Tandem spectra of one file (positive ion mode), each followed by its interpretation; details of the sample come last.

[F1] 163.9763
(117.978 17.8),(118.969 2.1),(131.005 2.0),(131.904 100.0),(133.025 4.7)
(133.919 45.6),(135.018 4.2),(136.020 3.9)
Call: Likely inorganic or metal-containing ion. tR 972 s.

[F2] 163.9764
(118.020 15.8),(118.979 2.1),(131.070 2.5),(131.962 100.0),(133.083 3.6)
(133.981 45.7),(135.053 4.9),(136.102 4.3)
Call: Likely inorganic or metal-containing ion. This scan alone may not settle the call. tR 967 s.

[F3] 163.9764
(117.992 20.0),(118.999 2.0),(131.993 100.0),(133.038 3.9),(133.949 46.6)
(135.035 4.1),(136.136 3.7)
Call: Likely inorganic or metal-containing ion. This scan alone may not settle the call. tR 969 s.

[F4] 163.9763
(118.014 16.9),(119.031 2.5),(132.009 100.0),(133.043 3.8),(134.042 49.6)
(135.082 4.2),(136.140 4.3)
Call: Likely inorganic or metal-containing ion. This scan alone may not settle the call. tR 973 s.

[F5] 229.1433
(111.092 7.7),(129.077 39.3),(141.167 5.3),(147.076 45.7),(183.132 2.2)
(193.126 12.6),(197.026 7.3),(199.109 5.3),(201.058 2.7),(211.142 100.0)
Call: Tentative composition C12H21O4+. This scan alone may not settle the call. Some main peaks are unassigned, so the spectrum may be mixed. tR 930 s.

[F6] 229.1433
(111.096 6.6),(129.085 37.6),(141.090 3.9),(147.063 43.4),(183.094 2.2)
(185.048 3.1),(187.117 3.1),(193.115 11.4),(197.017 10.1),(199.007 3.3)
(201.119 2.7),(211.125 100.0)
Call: Tentative composition C12H21O4+. This scan alone may not settle the call. Some main peaks are unassigned, so the spectrum may be mixed. tR 938 s.

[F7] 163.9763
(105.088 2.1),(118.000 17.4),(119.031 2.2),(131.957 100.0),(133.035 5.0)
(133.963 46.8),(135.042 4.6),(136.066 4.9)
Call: Likely inorganic or metal-containing ion. This scan alone may not settle the call. tR 960 s.

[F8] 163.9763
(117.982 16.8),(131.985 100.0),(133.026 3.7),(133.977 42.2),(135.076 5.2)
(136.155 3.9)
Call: Probably not a sample metabolite as such: nickel adduct ion, NiC7H6O+. This scan alone may not settle the call. tR 971 s.

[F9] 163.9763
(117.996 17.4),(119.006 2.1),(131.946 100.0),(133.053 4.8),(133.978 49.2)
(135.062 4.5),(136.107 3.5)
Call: Likely inorganic or metal-containing ion. This scan alone may not settle the call. tR 970 s.

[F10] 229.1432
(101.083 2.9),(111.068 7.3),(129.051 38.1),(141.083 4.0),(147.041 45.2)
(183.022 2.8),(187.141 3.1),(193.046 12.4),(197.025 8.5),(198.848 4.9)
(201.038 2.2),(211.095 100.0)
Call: Tentative composition C12H21O4+. This scan alone may not settle the call. Some main peaks are unassigned, so the spectrum may be mixed. tR 932 s.

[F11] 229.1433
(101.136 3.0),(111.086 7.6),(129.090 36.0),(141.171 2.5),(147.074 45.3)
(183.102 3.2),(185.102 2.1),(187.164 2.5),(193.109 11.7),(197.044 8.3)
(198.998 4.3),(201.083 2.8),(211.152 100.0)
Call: Tentative composition C12H21O4+. This scan alone may not settle the call. Some main peaks are unassigned, so the spectrum may be mixed. tR 945 s.

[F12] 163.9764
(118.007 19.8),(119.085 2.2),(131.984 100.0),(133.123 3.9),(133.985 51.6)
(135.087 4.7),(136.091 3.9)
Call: Likely inorganic or metal-containing ion. This scan alone may not settle the call. tR 968 s.

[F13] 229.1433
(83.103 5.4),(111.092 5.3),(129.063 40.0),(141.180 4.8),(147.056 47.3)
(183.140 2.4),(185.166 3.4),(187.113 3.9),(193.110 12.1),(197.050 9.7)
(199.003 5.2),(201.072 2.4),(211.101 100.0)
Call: Composition C12H21O4+; not identified further. This scan alone may not settle the call. Some main peaks are unassigned, so the spectrum may be mixed. tR 934 s.

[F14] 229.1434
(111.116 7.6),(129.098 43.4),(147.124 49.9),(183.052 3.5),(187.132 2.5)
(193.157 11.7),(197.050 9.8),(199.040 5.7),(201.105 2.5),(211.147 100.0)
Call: Tentative composition C12H21O4+. This scan alone may not settle the call. Some main peaks are unassigned, so the spectrum may be mixed. tR 941 s.

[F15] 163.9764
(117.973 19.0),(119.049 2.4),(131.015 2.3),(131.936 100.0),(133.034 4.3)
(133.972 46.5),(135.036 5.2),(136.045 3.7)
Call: Likely inorganic or metal-containing ion. This scan alone may not settle the call. tR 966 s.

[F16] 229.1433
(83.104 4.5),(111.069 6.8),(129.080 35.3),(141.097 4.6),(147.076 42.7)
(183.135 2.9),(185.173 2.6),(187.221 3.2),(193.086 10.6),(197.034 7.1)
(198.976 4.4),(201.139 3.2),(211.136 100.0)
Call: Tentative composition C12H21O4+. This scan alone may not settle the call. tR 927 s.

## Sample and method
Sample origin: Homo sapiens
Acquired on: LTQ Orbitrap Velos (Thermo Scientific)
Material: maternal plasma
Study: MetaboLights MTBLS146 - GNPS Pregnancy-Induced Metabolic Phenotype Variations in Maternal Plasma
